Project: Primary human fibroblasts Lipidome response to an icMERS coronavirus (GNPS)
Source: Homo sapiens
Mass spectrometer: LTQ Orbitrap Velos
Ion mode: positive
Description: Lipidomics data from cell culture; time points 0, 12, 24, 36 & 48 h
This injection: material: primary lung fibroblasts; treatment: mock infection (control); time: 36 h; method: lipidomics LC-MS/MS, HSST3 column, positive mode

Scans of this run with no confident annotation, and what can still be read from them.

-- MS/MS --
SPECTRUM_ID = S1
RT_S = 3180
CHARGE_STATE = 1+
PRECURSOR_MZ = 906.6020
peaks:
* 267.219 -> 8
* 310.145 -> 11
* 355.068 -> 8
* 357.333 -> 11 <C22H45O3+>
* 364.289 -> 27
* 429.203 -> 13
* 577.612 -> 8
* 579.592 -> 8
* 609.651 -> 14 <C41H85O2+>
* 627.784 -> 9
* 639.616 -> 21
* 640.618 -> 74
* 651.613 -> 41
* 719.994 -> 9
* 720.623 -> 100
* 721.573 -> 11 <C40H82O8P+>
* 846.799 -> 7
* 847.878 -> 9
* 848.894 -> 10
* 874.823 -> 35
* 888.829 -> 40
* 889.714 -> 13
Annotation: Tentative composition C47H89NO13P+. This ion alone may not settle the call.

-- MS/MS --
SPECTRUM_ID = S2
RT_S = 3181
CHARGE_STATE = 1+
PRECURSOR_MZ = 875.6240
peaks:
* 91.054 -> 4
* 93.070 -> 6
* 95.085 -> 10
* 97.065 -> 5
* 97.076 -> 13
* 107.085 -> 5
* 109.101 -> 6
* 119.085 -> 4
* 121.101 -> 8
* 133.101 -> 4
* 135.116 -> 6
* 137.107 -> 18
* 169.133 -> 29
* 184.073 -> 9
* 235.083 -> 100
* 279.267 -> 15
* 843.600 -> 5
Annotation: By mass alone: 137.107 C8H13N2+, 135.116 C10H15+, 121.101 C9H13+, 109.101 C8H13+, 97.076 C5H9N2+, 95.085 C7H11+, 93.070 C7H9+.

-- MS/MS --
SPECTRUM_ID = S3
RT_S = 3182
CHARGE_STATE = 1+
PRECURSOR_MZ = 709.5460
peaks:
* 184.059 -> 100 <C8H10NO4+>
* 185.006 -> 36
* 186.012 -> 20
Annotation: Tentative composition C37H78N2O8P+.

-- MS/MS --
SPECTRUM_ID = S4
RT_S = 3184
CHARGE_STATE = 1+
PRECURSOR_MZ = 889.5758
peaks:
* 345.254 -> 4 <C19H38O3P+>
* 623.634 -> 10 <C41H83O3+>
* 629.620 -> 100 <C43H81O2+>
* 704.740 -> 5
* 706.597 -> 12
* 757.758 -> 6
* 758.820 -> 12
* 804.755 -> 5
* 831.787 -> 5
* 857.777 -> 55
* 871.748 -> 21
Annotation: Likely the lipid PI 38:3 (C47H85O13P, [M+H]+). This scan alone may not settle the call.

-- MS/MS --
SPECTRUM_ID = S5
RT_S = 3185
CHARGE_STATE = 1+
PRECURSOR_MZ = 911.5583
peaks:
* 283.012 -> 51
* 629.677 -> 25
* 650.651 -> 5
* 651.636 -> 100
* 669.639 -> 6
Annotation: Likely the lipid PI 38:3 (C47H85O13P, [M+Na]+).

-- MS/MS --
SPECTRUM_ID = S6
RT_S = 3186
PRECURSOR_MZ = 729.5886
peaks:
* 184.042 -> 100
* 545.525 -> 4
* 669.557 -> 28 <C40H78O5P+ loss of CH4N2O>
* 670.554 -> 20 <C39H77NO5P+ loss of C2H5NO>
* 711.763 -> 10
Annotation: Ion C41H82N2O6P+, likely [M+H]+ of C41H81N2O6P; structure open. This scan alone may not settle the call.

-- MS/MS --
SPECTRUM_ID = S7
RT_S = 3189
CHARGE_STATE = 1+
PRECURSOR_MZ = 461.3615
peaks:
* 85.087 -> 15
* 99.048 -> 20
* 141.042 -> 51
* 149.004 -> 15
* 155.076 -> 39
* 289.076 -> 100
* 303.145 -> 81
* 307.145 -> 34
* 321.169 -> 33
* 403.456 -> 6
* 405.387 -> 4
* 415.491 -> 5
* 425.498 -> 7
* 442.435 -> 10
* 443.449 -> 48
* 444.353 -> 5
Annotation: The ion is C29H49O4+. This scan alone may not settle the call. Much of the strong signal is not assigned to this ion.

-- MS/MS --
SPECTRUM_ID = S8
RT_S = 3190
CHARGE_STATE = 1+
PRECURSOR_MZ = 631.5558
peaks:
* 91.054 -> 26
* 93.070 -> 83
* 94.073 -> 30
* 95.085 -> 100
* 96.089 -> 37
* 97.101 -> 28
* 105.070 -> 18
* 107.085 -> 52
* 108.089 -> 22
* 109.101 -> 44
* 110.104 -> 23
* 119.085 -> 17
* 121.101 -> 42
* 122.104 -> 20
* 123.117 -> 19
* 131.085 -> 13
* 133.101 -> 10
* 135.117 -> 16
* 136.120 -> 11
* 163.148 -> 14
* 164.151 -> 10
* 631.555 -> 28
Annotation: Tentative formulas, best first: C41H76O2P+ 0.52; C43H71N2O+ 0.47. Top candidate: [M+H]+ of C41H75O2P. By mass alone: 163.148 C12H19+, 135.117 C10H15+, 133.101 C10H13+, 131.085 C10H11+, 123.117 C9H15+, 121.101 C9H13+, 119.085 C9H11+, 109.101 C8H13+, 107.085 C8H11+, 105.070 C8H9+, 97.101 C7H13+, 95.085 C7H11+, 93.070 C7H9+, 91.054 C7H7+.

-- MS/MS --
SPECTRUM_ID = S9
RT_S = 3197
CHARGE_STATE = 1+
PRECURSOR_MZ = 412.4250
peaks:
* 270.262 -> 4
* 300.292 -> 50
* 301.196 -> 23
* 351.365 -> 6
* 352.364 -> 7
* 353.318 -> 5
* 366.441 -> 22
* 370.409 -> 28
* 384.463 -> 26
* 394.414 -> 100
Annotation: Tentative composition C25H54N3O+. This scan alone may not settle the call.

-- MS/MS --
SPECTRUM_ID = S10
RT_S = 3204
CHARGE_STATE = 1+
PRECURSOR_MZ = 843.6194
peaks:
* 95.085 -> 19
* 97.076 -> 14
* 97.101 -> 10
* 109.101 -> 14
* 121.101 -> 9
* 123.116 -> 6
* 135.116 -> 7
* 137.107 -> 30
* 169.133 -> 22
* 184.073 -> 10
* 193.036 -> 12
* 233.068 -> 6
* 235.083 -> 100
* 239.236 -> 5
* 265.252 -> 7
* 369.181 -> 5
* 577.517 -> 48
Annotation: By mass alone: 137.107 C8H13N2+, 135.116 C10H15+, 123.116 C9H15+, 121.101 C9H13+, 109.101 C8H13+, 97.101 C7H13+, 97.076 C5H9N2+, 95.085 C7H11+.

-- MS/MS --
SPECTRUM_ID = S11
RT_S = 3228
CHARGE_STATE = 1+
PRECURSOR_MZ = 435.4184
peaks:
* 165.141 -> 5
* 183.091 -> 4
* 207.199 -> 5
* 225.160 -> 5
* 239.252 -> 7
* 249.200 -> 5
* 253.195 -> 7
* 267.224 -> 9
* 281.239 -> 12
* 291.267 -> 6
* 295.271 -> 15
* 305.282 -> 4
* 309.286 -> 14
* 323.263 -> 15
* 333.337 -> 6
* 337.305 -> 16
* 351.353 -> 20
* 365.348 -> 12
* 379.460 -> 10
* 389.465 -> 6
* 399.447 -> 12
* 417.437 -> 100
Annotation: The ion is C29H55O2+. This scan alone may not settle the call. Much of the strong signal is not assigned to this ion.

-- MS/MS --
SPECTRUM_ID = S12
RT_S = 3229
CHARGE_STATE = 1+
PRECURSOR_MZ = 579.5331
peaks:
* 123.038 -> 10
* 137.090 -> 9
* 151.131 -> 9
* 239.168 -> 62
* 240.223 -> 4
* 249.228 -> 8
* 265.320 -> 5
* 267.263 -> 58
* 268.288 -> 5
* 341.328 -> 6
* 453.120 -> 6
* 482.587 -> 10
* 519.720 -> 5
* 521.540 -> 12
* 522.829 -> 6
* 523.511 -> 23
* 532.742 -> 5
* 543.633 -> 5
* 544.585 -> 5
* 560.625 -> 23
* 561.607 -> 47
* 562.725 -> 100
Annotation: The ion is C37H71O4+. This scan alone may not settle the call.

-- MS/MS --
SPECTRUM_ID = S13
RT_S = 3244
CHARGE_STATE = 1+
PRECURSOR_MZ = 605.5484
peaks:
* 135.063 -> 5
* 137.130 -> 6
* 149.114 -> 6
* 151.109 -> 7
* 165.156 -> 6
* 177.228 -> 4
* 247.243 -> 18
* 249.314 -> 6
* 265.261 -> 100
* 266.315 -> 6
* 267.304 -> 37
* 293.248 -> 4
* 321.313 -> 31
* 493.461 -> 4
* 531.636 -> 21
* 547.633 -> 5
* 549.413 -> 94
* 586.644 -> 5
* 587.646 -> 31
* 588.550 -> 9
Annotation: Tentative composition C39H73O4+.

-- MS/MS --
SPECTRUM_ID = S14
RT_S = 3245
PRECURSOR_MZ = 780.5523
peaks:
* 146.981 -> 12 <C2H5NaO4P+>
* 184.073 -> 100
* 575.502 -> 5
* 597.484 -> 13
* 721.476 -> 7 <C39H71NaO8P+ loss of C3H9N>
* 780.549 -> 5 <precursor>
Annotation: Tentative composition C42H80NNaO8P+.

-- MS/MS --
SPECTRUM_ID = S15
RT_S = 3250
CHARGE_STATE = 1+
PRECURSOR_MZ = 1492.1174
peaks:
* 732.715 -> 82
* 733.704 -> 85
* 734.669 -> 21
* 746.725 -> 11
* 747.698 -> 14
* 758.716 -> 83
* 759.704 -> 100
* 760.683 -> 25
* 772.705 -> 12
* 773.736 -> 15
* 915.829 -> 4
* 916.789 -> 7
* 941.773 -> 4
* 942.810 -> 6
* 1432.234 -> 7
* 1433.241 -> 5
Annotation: Tentative composition C82H161N2O16P2+. This ion alone may not settle the call. Much of the strong signal is not assigned to this ion.

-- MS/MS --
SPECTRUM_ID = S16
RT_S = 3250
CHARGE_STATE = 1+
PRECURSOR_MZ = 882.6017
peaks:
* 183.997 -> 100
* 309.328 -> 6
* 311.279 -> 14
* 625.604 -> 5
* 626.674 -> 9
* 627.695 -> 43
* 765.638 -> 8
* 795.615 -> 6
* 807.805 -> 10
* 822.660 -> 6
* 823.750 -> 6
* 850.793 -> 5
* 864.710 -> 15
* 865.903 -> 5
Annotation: Tentative composition C52H85NO8P+. This scan alone may not settle the call. Much of the strong signal is not assigned to this ion.

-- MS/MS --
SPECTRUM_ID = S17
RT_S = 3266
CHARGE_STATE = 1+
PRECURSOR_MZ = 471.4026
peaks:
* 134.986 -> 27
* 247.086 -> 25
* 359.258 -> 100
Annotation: Tentative composition C28H55O5+. This scan alone may not settle the call. Much of the strong signal is not assigned to this ion.

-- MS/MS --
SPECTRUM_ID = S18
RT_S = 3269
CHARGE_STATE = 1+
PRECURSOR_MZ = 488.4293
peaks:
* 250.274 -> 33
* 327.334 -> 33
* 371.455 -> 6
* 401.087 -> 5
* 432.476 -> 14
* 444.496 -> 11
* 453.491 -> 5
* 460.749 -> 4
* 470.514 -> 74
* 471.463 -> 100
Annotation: Tentative composition C28H58NO5+. This ion alone may not settle the call. Much of the strong signal is not assigned to this ion.

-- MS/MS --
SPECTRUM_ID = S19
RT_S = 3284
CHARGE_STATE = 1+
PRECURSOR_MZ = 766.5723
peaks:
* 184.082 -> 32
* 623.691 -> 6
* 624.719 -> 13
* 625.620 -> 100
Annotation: Tentative composition C44H81NO7P+. This scan alone may not settle the call.

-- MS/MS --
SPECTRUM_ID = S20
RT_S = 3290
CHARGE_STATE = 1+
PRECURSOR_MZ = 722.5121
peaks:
* 184.041 -> 31
* 185.004 -> 8
* 359.296 -> 31 <C24H39O2+>
* 362.327 -> 4 <C20H44NO4+>
* 364.297 -> 100
* 597.585 -> 5
* 704.621 -> 19
Annotation: The ion is C41H73NO7P+. This scan alone may not settle the call.

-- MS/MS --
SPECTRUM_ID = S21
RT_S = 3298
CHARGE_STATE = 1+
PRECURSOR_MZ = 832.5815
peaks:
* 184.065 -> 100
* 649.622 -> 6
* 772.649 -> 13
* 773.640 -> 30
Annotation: Tentative composition C48H83NO8P+. This scan alone may not settle the call.

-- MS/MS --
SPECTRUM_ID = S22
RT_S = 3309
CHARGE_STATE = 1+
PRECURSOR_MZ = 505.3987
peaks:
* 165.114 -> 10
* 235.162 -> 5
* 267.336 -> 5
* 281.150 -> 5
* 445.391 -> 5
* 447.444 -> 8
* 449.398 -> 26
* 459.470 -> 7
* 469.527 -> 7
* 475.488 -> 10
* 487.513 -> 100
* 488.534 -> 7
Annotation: Likely siloxane background ion. This scan alone may not settle the call.
